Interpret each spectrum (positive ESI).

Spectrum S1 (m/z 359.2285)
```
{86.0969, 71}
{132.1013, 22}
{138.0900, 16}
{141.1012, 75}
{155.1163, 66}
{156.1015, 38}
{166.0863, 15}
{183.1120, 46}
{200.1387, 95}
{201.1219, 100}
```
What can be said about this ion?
[M+H]+ of C16H30N4O5; a weak lead is Asn-Ile-Leu, CCC(C)C(NC(=O)C(N)CC(N)=O)C(=O)NC(CC(C)C)C(=O)O or something close to it. Class: Polypeptides. Observed at 179 s.

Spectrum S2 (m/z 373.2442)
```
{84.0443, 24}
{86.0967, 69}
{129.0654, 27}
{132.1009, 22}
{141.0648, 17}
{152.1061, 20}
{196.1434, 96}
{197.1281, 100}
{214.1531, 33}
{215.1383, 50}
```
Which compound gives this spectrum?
[M+H]+ of C17H32N4O5; a weak lead is Gln-Leu-Ile, CCC(C)C(NC(=O)C(CC(C)C)NC(=O)C(N)CCC(N)=O)C(=O)O or something close to it. Observed at 181 s.
Structure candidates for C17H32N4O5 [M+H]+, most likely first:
Gln-Ile-Leu, CCC(C)C(NC(=O)C(N)CCC(N)=O)C(=O)NC(CC(C)C)C(=O)O: 0.13
Gln-Leu-Leu, CC(C)CC(NC(=O)C(CC(C)C)NC(=O)C(N)CCC(N)=O)C(=O)O: 0.12
Gln-Leu-Ile, CCC(C)C(NC(=O)C(CC(C)C)NC(=O)C(N)CCC(N)=O)C(=O)O: 0.08
Gln-Ile-Ile, CCC(C)C(NC(=O)C(NC(=O)C(N)CCC(N)=O)C(C)CC)C(=O)O: 0.06
something else: 0.61

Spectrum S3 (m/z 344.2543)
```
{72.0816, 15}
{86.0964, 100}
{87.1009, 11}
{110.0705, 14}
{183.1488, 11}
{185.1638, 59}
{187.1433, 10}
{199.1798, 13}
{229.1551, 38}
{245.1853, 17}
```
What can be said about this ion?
Ion C17H34N3O4+, likely [M+H]+ of C17H33N3O4; structure open. This scan alone may not settle the call. Observed at 187 s.
Structure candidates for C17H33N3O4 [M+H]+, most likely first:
Leu-Val-Ile, CCC(C)C(NC(=O)C(NC(=O)C(N)CC(C)C)C(C)C)C(=O)O: 0.15
Ile-Val-Leu, CCC(C)C(N)C(=O)NC(C(=O)NC(CC(C)C)C(=O)O)C(C)C: 0.05
Leu-Val-Leu, CC(C)CC(N)C(=O)NC(C(=O)NC(CC(C)C)C(=O)O)C(C)C: 0.04
Val-Ile-Ile, CCC(C)C(NC(=O)C(NC(=O)C(N)C(C)C)C(C)CC)C(=O)O: 0.04
something else: 0.72

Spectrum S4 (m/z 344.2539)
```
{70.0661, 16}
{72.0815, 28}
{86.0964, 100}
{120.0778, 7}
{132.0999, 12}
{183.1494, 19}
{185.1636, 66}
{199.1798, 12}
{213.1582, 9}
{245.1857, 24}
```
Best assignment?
Ion C17H34N3O4+, likely [M+H]+ of C17H33N3O4; structure open. This scan alone may not settle the call. Observed at 194 s.
Structure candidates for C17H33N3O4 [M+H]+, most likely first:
Leu-Val-Ile, CCC(C)C(NC(=O)C(NC(=O)C(N)CC(C)C)C(C)C)C(=O)O: 0.15
Ile-Val-Leu, CCC(C)C(N)C(=O)NC(C(=O)NC(CC(C)C)C(=O)O)C(C)C: 0.05
Leu-Val-Leu, CC(C)CC(N)C(=O)NC(C(=O)NC(CC(C)C)C(=O)O)C(C)C: 0.04
Val-Ile-Ile, CCC(C)C(NC(=O)C(NC(=O)C(N)C(C)C)C(C)CC)C(=O)O: 0.04
something else: 0.72

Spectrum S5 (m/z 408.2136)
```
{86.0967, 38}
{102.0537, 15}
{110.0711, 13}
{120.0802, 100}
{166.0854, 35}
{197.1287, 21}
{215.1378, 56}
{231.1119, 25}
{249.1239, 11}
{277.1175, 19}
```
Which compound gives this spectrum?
[M+H]+ of C20H29N3O6; a weak lead is Glu-Leu-Phe, CC(C)CC(NC(=O)C(N)CCC(=O)O)C(=O)NC(Cc1ccccc1)C(=O)O or something close to it. Class: Polypeptides. Observed at 198 s.
Structure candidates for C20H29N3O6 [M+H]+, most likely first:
Glu-Leu-Phe, CC(C)CC(NC(=O)C(N)CCC(=O)O)C(=O)NC(Cc1ccccc1)C(=O)O: 0.58
Glu-Ile-Phe, CCC(C)C(NC(=O)C(N)CCC(=O)O)C(=O)NC(Cc1ccccc1)C(=O)O: 0.09
something else: 0.33

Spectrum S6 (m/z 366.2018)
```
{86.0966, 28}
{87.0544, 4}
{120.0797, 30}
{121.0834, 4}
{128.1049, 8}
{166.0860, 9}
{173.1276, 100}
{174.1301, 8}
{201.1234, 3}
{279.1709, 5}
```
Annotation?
[M+H]+ of C18H27N3O5; a weak lead is Ser-Leu-Phe, CC(C)CC(NC(=O)C(N)CO)C(=O)NC(Cc1ccccc1)C(=O)O or something close to it. Class: Polypeptides. Observed at 201 s.
Structure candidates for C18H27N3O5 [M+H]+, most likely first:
Ser-Leu-Phe, CC(C)CC(NC(=O)C(N)CO)C(=O)NC(Cc1ccccc1)C(=O)O: 0.26
Ser-Ile-Phe, CCC(C)C(NC(=O)C(N)CO)C(=O)NC(Cc1ccccc1)C(=O)O: 0.07
something else: 0.67

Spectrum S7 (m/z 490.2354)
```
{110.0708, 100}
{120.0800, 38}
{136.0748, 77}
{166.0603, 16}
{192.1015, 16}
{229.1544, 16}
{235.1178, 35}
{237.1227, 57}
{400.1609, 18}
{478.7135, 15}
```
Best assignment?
Small ions: 110.0708 C5H8N3+. Possible markers: 110.0708 (histidine immonium). Formula: undetermined. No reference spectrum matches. Observed at 201 s.

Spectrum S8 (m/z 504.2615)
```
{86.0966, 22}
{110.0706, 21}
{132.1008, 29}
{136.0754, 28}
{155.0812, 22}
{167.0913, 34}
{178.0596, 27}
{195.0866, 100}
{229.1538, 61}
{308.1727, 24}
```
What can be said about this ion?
Small ions: 136.0754 C8H10NO+, 110.0706 C5H8N3+, 86.0966 C5H12N+. Possible markers: 136.0754 (tyrosine immonium), 110.0706 (histidine immonium), 86.0966 (leucine or isoleucine immonium). Formula: undetermined. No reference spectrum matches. Observed at 207 s.

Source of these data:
Species: Mus musculus
Mass spectrometer: impact
Preparation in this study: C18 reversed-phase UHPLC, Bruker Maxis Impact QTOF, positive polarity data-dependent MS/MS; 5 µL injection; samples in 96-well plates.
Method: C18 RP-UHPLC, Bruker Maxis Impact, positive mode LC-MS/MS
